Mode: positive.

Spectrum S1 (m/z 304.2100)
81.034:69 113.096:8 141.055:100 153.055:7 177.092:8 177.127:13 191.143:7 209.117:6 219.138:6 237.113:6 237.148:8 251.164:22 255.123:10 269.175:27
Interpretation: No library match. Formula: undetermined. Small ions: 81.034 C5H5O+. tR 470 s.

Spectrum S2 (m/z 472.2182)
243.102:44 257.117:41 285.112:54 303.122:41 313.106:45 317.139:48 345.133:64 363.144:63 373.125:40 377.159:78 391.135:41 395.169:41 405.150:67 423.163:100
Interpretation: Fragment formulas: 377.159 C20H25O7+, 345.133 C19H21O6+. Ion C22H34NO10+, likely [M+NH4]+ of C22H30O10; structure open. (p = 0.89). tR 473 s.

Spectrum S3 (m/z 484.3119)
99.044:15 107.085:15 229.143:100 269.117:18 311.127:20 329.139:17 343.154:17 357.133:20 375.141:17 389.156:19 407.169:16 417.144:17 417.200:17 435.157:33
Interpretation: Composition C22H46NO10+; not identified further. This scan alone may not settle the call. Much of the strong signal is not assigned to this ion. tR 473 s.

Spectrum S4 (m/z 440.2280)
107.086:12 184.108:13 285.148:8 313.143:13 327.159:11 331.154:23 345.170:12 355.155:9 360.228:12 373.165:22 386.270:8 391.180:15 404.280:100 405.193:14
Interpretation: Assigned ions: 405.193 C22H29O7+, 373.165 C21H25O6+, 331.154 C19H23O5+, 313.143 C19H21O4+. Ion C22H34NO8+, likely [M+NH4]+ of C22H30O8; structure open. tR 476 s.

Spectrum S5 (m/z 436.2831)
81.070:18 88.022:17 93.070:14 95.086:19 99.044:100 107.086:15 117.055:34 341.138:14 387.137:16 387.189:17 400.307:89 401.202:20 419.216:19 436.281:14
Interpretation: Tentative composition C26H39NNaO3+. This ion alone may not settle the call. (p = 0.87). tR 476 s.

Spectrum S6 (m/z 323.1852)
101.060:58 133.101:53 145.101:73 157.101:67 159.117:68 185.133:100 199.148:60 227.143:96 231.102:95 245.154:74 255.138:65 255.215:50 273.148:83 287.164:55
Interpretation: Fragments: 273.148 C17H21O3+, 227.143 C16H19O+, 185.133 C14H17+. Ion C18H27O5+, likely [M+H]+ of C18H26O5; structure open. (p = 0.86). tR 477 s.

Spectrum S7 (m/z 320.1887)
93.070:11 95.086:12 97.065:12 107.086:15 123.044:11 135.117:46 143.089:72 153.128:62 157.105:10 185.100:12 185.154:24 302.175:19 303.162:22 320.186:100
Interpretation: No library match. Ranked ion formulas (unconfirmed): C15H30NO4S+, score 0.89. Assuming C15H30NO4S+: fragments: 185.154 C11H21O2+, 153.128 C10H17O+, 143.089 C8H15S+, 135.117 C10H15+. Losses from the precursor: NH3 to 303.162. tR 477 s.

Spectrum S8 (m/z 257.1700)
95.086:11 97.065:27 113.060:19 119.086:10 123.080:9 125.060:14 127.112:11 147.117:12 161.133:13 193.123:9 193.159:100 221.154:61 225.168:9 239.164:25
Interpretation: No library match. Formula: undetermined. Small ions: 127.112 C8H15O+, 123.080 C8H11O+, 97.065 C6H9O+, 95.086 C7H11+. tR 478 s.

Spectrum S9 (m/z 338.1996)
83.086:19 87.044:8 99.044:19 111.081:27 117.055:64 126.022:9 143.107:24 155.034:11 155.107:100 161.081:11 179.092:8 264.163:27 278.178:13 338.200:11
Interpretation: Ion C15H32NO5S+, likely [M+H]+ of C15H31NO5S; structure open. This scan alone may not settle the call. (p = 0.70). tR 478 s.

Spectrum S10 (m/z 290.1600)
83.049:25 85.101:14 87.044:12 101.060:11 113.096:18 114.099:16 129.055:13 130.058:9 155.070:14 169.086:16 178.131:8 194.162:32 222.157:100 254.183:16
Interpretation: Composition C13H24NO6+; not identified further. This scan alone may not settle the call. Much of the strong signal is not assigned to this ion. tR 478 s.

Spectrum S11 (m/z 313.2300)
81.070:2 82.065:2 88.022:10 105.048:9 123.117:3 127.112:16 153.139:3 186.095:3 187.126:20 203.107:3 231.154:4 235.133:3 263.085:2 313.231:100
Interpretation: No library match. Formula: undetermined. Small ions: 153.139 C9H17N2+, 127.112 C8H15O+, 123.117 C9H15+, 82.065 C5H8N+, 81.070 C6H9+. tR 479 s.

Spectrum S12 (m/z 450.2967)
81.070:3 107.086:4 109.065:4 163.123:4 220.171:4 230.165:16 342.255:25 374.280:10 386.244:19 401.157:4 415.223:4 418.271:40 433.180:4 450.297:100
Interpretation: Fragments: 418.271 C23H36N3O4+, 386.244 C22H32N3O3+, 342.255 C21H32N3O+, 230.165 C14H20N3+. Ion C24H40N3O5+, likely [M+H]+ of C24H39N3O5; structure open. (p = 0.81). tR 479 s.

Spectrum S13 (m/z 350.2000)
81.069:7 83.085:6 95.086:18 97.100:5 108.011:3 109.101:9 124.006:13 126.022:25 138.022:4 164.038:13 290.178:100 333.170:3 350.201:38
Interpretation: Fragments: 290.178 C14H28NO3S+, 164.038 C5H10NO3S+, 126.022 C2H8NO3S+, 124.006 C2H6NO3S+, 109.101 C8H13+, 95.086 C7H11+. Tentative composition C16H32NO5S+. (p = 0.81). tR 480 s.

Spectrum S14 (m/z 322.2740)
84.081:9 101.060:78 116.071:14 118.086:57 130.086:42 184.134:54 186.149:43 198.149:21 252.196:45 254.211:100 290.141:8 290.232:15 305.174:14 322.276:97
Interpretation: Main product ions: 254.211 C15H28NO2+, 184.134 C10H18NO2+, 118.086 C5H12NO2+, 101.060 C5H9O2+. Ion C20H36NO2+, likely [M+H]+ of C20H35NO2; structure open. (p = 0.88). tR 480 s.

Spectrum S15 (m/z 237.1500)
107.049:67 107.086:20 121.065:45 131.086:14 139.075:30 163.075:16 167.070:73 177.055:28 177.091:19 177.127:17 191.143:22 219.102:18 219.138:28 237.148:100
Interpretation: Fragment formulas: 167.070 C9H11O3+, 107.049 C7H7O+. Ion C14H21O3+, likely [M+H]+ of C14H20O3; structure open. (p = 0.73). tR 481 s.

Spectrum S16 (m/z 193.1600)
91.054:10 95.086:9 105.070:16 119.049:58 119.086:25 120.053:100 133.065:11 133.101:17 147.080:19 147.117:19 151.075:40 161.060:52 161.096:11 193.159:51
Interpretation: Assigned ions: 147.117 C11H15+, 133.101 C10H13+, 119.086 C9H11+, 105.070 C8H9+, 95.086 C7H11+, 91.054 C7H7+. Composition C13H21O+; not identified further. Much of the strong signal is not assigned to this ion. tR 481 s.

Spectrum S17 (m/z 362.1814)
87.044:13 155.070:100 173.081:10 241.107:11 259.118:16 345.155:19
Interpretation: Assigned ions: 345.155 C16H25O8+, 155.070 C8H11O3+. Tentatively CC1CC(=O)OC(C)CC(=O)OC(C)CC(=O)OC(C)CC(=O)O1 (C16H24O8, [M+NH4]+). (p = 0.60). tR 487 s.
Candidates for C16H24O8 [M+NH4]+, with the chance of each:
CC1CC(=O)OC(C)CC(=O)OC(C)CC(=O)OC(C)CC(=O)O1, p=60%
something else, p=40%

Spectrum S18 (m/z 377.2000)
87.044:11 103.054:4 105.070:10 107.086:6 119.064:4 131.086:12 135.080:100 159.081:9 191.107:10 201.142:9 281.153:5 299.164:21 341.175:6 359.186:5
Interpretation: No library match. Ranked ion formulas (unconfirmed): C20H30N2O3P+, score 0.30; C19H29N4O2S+, score 0.08. Small ions: 135.080 C9H11O+, 131.086 C10H11+, 107.086 C8H11+, 105.070 C8H9+, 87.044 C4H7O2+. tR 492 s.

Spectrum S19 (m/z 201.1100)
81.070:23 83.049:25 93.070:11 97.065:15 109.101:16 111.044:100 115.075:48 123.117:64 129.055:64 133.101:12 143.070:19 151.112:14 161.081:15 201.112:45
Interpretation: Assigned ions: 129.055 C6H9O3+, 123.117 C9H15+, 111.044 C6H7O2+. Ion C10H17O4+, likely [M+H]+ of C10H16O4; structure open. (p = 0.79). tR 493 s.

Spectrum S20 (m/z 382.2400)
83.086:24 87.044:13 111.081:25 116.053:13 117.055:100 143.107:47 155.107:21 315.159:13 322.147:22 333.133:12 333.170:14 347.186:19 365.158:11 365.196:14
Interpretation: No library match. Formula: undetermined. Small ions: 155.107 C9H15O2+, 143.107 C8H15O2+, 117.055 C5H9O3+, 111.081 C7H11O+, 83.086 C6H11+. tR 493 s.

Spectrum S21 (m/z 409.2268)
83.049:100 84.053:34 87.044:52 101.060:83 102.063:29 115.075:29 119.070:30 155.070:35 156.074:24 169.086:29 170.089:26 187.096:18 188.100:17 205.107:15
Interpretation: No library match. Formula: undetermined. Small ions: 155.070 C8H11O3+, 119.070 C5H11O3+, 101.060 C5H9O2+, 87.044 C4H7O2+, 83.049 C5H7O+. tR 494 s.

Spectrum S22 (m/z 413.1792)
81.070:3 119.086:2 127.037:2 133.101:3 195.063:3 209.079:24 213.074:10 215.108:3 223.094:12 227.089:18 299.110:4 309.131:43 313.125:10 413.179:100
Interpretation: Peaks explained: 309.131 C14H22NaO6+, 209.079 C9H14NaO4+. Ion C18H30NaO9+, likely [M+Na]+ of C18H30O9; structure open. (p = 0.86). tR 494 s.

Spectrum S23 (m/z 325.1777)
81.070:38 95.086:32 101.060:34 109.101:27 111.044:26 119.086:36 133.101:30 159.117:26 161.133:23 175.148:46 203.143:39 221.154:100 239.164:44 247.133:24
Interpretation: Tentative composition C14H30O6P+. This ion alone may not settle the call. (p = 0.70). tR 495 s.

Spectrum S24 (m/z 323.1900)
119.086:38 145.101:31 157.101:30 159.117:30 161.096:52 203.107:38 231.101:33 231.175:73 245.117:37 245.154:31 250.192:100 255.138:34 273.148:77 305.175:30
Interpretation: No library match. Formula: undetermined. Small ions: 159.117 C12H15+, 157.101 C12H13+, 145.101 C11H13+, 119.086 C9H11+. tR 498 s.

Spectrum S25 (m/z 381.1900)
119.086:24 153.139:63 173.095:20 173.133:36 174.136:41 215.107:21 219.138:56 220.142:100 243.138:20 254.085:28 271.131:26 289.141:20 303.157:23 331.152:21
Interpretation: Ion C20H29O7+, likely [M+H]+ of C20H28O7; structure open. This scan alone may not settle the call. (p = 0.84). tR 498 s.

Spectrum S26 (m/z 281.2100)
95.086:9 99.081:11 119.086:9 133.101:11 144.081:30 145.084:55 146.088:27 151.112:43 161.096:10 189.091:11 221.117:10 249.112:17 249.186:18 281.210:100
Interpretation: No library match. Formula: undetermined. Small ions: 151.112 C10H15O+, 133.101 C10H13+, 119.086 C9H11+, 99.081 C6H11O+, 95.086 C7H11+. tR 498 s.

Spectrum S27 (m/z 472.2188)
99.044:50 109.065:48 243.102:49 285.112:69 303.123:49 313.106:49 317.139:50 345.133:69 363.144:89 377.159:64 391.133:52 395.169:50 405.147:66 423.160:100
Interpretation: Fragment formulas: 395.169 C20H27O8+, 377.159 C20H25O7+, 363.144 C19H23O7+, 345.133 C19H21O6+, 243.102 C15H15O3+, 99.044 C5H7O2+. Ion C22H34NO10+, likely [M+NH4]+ of C22H30O10; structure open. (p = 0.89). tR 500 s.

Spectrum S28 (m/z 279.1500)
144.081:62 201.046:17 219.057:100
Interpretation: Composition C18H19N2O+; not identified further. tR 501 s.

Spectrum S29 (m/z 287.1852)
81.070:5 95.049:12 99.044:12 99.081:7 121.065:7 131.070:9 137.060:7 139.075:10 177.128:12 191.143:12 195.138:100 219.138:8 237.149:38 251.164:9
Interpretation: Main product ions: 237.149 C14H21O3+, 195.138 C12H19O2+. Tentative composition C15H27O5+. (p = 0.75). tR 502 s.

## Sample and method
Source given for the study: environmental samples
Acquired on: Q Exactive
Study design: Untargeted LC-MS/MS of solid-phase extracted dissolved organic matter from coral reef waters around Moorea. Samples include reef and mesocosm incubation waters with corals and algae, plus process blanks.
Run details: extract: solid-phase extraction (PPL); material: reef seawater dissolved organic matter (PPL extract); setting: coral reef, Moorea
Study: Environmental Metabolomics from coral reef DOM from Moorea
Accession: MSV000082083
